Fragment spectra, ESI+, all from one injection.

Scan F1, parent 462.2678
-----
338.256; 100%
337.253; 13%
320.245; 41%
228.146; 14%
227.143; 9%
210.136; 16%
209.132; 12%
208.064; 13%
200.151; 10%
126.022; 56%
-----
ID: Best ion formula, uncertain: C26H40NO4S+. Possibly formed in the source. Much of the strong signal is not assigned to this ion. tR 811 s.

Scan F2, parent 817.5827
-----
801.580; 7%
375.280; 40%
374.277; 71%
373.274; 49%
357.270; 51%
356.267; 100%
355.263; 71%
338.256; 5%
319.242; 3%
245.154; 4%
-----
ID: Composition C48H81O10+; not identified further. Much of the strong signal is not assigned to this ion. tR 808 s.

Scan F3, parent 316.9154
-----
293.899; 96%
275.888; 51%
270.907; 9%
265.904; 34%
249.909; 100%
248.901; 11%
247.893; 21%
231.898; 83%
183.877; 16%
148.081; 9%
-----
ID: Likely inorganic or metal-containing ion. Confidence 0.80. tR 795 s.

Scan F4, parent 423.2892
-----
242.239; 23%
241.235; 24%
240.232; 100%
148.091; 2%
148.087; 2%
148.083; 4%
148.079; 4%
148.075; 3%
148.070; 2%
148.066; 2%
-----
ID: [M+H]+ of C20H42N2O5S; probably CCCCCCCCCCCC(=O)NCCC[N+](C)(C)CC(O)CS(=O)(=O)[O-] or a near isomer. Confidence 0.75. tR 793 s.
Fragment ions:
  240.232: C15H30NO+
Possible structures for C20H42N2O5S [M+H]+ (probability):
  CCCCCCCCCCCC(=O)NCCC[N+](C)(C)CC(O)CS(=O)(=O)[O-], p=75%
  something else, p=25%

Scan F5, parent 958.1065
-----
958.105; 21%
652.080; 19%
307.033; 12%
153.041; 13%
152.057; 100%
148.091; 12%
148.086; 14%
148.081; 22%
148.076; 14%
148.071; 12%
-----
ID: Likely formula C28H35N9O23P3 ([M]+, ion C28H35N9O23P3+). Confidence 0.76. tR 801 s.
Fragment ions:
  958.105: precursor
  153.041: C5H5N4O2+
  152.057: C5H6N5O+

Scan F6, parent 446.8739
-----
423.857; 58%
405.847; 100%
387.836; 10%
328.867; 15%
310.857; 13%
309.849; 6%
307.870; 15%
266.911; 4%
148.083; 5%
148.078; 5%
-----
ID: Likely inorganic or metal-containing ion. Confidence 0.80. tR 791 s.

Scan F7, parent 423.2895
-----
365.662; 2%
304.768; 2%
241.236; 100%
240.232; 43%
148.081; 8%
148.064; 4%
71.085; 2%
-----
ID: Composition C20H43N2O5S+; not identified further. tR 796 s.

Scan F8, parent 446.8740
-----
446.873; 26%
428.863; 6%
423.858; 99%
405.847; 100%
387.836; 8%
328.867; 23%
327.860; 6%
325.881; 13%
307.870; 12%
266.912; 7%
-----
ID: Likely inorganic or metal-containing ion. Confidence 0.80. tR 797 s.

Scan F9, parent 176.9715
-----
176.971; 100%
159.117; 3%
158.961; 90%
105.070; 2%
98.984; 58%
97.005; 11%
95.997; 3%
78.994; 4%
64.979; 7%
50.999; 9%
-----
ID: Tentatively Medronic acid, O=P(O)(O)CP(=O)(O)O (CH6O6P2, [M+H]+). Confidence 0.65. tR 816 s.
Fragment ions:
  176.971: precursor
  158.961: CH5O5P2+
  97.005: CH6O3P+
Possible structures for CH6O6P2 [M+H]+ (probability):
  Medronic acid, O=P(O)(O)CP(=O)(O)O, p=65%
  something else, p=35%

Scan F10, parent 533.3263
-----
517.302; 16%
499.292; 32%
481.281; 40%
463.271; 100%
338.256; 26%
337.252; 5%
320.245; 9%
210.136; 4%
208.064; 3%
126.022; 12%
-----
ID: Best ion formula, uncertain: C26H49N2O7S+. tR 813 s.

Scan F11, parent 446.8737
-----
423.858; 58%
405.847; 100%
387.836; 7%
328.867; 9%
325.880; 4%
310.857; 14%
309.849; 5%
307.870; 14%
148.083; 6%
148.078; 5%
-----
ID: Likely inorganic or metal-containing ion. Confidence 0.80. tR 788 s.

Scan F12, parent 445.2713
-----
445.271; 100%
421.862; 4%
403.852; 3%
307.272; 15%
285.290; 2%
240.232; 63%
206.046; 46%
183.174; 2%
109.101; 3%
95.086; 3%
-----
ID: [M+Na]+ of C20H42N2O5S; probably CCCCCCCCCCCC(=O)NCCC[N+](C)(C)CC(O)CS(=O)(=O)[O-] or a near isomer. Confidence 0.78. tR 790 s.
Fragment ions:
  445.271: precursor
  307.272: C17H36N2NaO+
  240.232: C15H30NO+
  206.046: C5H13NNaO4S+
  109.101: C8H13+
  95.086: C7H11+
Possible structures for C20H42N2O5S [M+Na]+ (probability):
  CCCCCCCCCCCC(=O)NCCC[N+](C)(C)CC(O)CS(=O)(=O)[O-], p=78%
  something else, p=22%

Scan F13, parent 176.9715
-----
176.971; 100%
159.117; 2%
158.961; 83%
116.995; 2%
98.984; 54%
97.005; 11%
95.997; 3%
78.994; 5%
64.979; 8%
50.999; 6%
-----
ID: Tentatively Medronic acid, O=P(O)(O)CP(=O)(O)O (CH6O6P2, [M+H]+). Confidence 0.65. tR 802 s.
Fragment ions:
  176.971: precursor
  158.961: CH5O5P2+
  97.005: CH6O3P+
Possible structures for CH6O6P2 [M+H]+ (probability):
  Medronic acid, O=P(O)(O)CP(=O)(O)O, p=65%
  something else, p=35%

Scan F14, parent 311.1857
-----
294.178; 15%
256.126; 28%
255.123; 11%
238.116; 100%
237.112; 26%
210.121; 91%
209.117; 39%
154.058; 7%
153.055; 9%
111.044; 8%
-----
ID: Best ion formula, uncertain: C17H27O5+. A better scan would help confirm this. Much of the strong signal is not assigned to this ion. tR 820 s.

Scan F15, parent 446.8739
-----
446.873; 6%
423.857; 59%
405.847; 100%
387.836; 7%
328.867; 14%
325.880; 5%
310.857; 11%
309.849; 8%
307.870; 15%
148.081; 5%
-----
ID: Likely inorganic or metal-containing ion. Confidence 0.80. tR 794 s.

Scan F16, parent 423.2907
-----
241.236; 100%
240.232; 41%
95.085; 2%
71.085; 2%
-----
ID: Composition C20H43N2O5S+; not identified further. tR 789 s.

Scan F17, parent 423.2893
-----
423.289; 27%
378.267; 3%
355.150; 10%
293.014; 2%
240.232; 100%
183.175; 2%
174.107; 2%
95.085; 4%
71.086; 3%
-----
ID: [M+H]+ of C20H42N2O5S; probably CCCCCCCCCCCC(=O)NCCC[N+](C)(C)CC(O)CS(=O)(=O)[O-] or a near isomer. Confidence 0.81. tR 821 s.
Fragment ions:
  423.289: precursor
  240.232: C15H30NO+
  95.085: C7H11+
Possible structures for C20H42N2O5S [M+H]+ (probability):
  CCCCCCCCCCCC(=O)NCCC[N+](C)(C)CC(O)CS(=O)(=O)[O-], p=81%
  something else, p=19%

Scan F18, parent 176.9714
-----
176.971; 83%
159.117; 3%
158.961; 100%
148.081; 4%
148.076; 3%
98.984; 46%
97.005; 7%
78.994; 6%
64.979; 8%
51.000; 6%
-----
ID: Tentatively Medronic acid, O=P(O)(O)CP(=O)(O)O (CH6O6P2, [M+H]+). Confidence 0.64. tR 819 s.
Fragment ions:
  176.971: precursor
  158.961: CH5O5P2+
  97.005: CH6O3P+
Possible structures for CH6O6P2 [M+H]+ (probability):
  Medronic acid, O=P(O)(O)CP(=O)(O)O, p=64%
  something else, p=36%

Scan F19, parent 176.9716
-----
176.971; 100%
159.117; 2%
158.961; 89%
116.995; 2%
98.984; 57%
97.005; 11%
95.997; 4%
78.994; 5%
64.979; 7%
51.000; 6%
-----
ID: Tentatively Medronic acid, O=P(O)(O)CP(=O)(O)O (CH6O6P2, [M+H]+). Class: Organic phosphonic acids and derivatives. Confidence 0.65. tR 797 s.
Fragment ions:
  176.971: precursor
  158.961: CH5O5P2+
  97.005: CH6O3P+
Possible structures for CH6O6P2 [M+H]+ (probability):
  Medronic acid, O=P(O)(O)CP(=O)(O)O, p=65%
  something else, p=35%

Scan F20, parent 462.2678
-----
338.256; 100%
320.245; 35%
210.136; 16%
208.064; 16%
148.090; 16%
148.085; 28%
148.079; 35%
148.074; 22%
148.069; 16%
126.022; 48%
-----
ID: Best ion formula, uncertain: C26H40NO4S+. A better scan would help confirm this. Much of the strong signal is not assigned to this ion. tR 817 s.

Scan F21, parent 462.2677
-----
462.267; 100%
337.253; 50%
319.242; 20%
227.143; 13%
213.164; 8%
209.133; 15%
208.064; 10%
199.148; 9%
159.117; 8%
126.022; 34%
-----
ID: Best ion formula, uncertain: C26H40NO4S+. Possibly formed in the source. Confidence 0.64. tR 806 s.
Fragment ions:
  462.267: precursor
  337.253: C24H33O+
  319.242: C24H31+
  227.143: C16H19O+
  213.164: C16H21+
  209.133: C16H17+
  208.064: C7H14NO4S+
  199.148: C15H19+
  159.117: C12H15+
  126.022: C2H8NO3S+

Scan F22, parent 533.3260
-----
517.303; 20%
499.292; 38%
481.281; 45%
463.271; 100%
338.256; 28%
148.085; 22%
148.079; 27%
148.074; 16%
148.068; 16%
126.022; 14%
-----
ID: Tentatively Taurocholic acid, CC(CCC(=O)NCCS(=O)(=O)O)C1CCC2C3C(O)CC4CC(O)CCC4(C)C3CC(O)C12C (C26H45NO7S, [M+NH4]+). Confidence 0.65. tR 816 s.
Fragment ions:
  463.271: C23H43O7S+
  338.256: C19H34N2O3+•
  126.022: C2H8NO3S+
Possible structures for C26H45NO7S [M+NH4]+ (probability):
  Taurocholic acid, CC(CCC(=O)NCCS(=O)(=O)O)C1CCC2C3C(O)CC4CC(O)CCC4(C)C3CC(O)C12C, p=65%
  something else, p=35%

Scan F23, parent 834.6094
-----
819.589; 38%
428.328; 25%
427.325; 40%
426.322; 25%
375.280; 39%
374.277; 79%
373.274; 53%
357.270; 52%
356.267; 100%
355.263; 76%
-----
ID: Best ion formula, uncertain: C48H84NO10+. tR 806 s.

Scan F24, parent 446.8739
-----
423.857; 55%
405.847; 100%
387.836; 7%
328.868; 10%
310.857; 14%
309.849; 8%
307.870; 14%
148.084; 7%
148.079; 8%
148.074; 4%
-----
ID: Likely inorganic or metal-containing ion. Confidence 0.80. tR 800 s.

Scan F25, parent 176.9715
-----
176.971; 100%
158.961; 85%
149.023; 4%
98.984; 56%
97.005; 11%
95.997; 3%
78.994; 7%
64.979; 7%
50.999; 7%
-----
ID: Tentatively Medronic acid, O=P(O)(O)CP(=O)(O)O (CH6O6P2, [M+H]+). Confidence 0.65. tR 788 s.
Fragment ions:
  176.971: precursor
  158.961: CH5O5P2+
  97.005: CH6O3P+
Possible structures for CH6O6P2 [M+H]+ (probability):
  Medronic acid, O=P(O)(O)CP(=O)(O)O, p=65%
  something else, p=35%

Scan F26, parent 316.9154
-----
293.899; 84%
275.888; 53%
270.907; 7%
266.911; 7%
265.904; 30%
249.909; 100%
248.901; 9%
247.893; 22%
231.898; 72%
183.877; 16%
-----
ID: Likely inorganic or metal-containing ion. Confidence 0.80. tR 799 s.

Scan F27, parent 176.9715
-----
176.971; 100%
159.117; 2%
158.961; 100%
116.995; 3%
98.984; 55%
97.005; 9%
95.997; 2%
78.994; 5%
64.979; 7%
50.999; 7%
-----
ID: Tentatively Medronic acid, O=P(O)(O)CP(=O)(O)O (CH6O6P2, [M+H]+). Confidence 0.65. tR 799 s.
Fragment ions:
  176.971: precursor
  158.961: CH5O5P2+
  97.005: CH6O3P+
Possible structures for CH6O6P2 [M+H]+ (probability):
  Medronic acid, O=P(O)(O)CP(=O)(O)O, p=65%
  something else, p=35%

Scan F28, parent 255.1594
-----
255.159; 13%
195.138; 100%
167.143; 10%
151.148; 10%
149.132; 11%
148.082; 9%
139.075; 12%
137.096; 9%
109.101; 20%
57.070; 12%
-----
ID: Likely formula C14H22O4 ([M+H]+, ion C14H23O4+). Confidence 0.88. tR 801 s.
Fragment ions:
  255.159: precursor
  195.138: C12H19O2+
  167.143: C11H19O+
  151.148: C11H19+
  149.132: C11H17+
  139.075: C8H11O2+
  137.096: C9H13O+
  109.101: C8H13+
  57.070: C4H9+

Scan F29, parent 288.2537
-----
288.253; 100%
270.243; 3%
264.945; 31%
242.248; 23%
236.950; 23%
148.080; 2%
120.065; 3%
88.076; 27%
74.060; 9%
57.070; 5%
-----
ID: Composition C16H34NO3+; not identified further. Confidence 0.99. tR 792 s.
Fragment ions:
  288.253: precursor
  270.243: C16H32NO2+
  242.248: C15H32NO+
  120.065: C4H10NO3+
  88.076: C4H10NO+
  74.060: C3H8NO+
  57.070: C4H9+

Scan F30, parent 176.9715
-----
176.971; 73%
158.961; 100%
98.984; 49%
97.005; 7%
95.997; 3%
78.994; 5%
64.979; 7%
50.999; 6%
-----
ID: Tentatively Medronic acid, O=P(O)(O)CP(=O)(O)O (CH6O6P2, [M+H]+). Confidence 0.65. tR 791 s.
Fragment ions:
  176.971: precursor
  158.961: CH5O5P2+
  97.005: CH6O3P+
Possible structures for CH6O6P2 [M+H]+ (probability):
  Medronic acid, O=P(O)(O)CP(=O)(O)O, p=65%
  something else, p=35%

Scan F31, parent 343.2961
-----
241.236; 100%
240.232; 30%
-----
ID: Composition C19H39N2O3+; not identified further. Much of the strong signal is not assigned to this ion. tR 791 s.

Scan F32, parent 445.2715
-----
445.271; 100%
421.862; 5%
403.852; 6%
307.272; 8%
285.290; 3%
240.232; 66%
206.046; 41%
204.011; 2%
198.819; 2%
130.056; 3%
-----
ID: [M+Na]+ of C20H42N2O5S; probably CCCCCCCCCCCC(=O)NCCC[N+](C)(C)CC(O)CS(=O)(=O)[O-] or a near isomer. Confidence 0.77. tR 795 s.
Fragment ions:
  445.271: precursor
  307.272: C17H36N2NaO+
  285.290: C17H37N2O+
  240.232: C15H30NO+
Possible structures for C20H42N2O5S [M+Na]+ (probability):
  CCCCCCCCCCCC(=O)NCCC[N+](C)(C)CC(O)CS(=O)(=O)[O-], p=77%
  something else, p=23%

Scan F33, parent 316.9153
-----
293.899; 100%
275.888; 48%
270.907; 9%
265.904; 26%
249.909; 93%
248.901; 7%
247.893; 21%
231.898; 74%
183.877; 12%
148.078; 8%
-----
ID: Likely inorganic or metal-containing ion. Confidence 0.80. tR 786 s.

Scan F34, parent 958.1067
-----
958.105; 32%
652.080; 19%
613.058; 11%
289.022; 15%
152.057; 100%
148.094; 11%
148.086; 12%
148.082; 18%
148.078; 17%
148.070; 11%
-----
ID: Likely formula C28H35N9O23P3 ([M]+, ion C28H35N9O23P3+). Confidence 0.74. tR 798 s.
Fragment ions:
  958.105: precursor
  289.022: C9H10N2O7P+
  152.057: C5H6N5O+

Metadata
Sample origin: Escherichia coli
Mass spectrometer: Orbitrap Fusion Lumos
Preparation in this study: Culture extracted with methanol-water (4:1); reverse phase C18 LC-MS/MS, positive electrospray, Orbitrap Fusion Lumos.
Run details: extract: methanol-water (4:1); method: C18 reverse phase, positive ESI, Orbitrap Fusion Lumos; bile acid set: conjugated (TG); genotype: expressing Bifidobacterium bile salt hydrolase; strain: BL21(DE3); treatment: taurocholic acid and glycocholic acid; material: bacterial culture
Project: Bile salt hydrolase (BSH) recombinant Escherichia coli treated with Cholic acid / Deoxycholic acid, and Taurocholic acid / Glyocholic acid
Tags: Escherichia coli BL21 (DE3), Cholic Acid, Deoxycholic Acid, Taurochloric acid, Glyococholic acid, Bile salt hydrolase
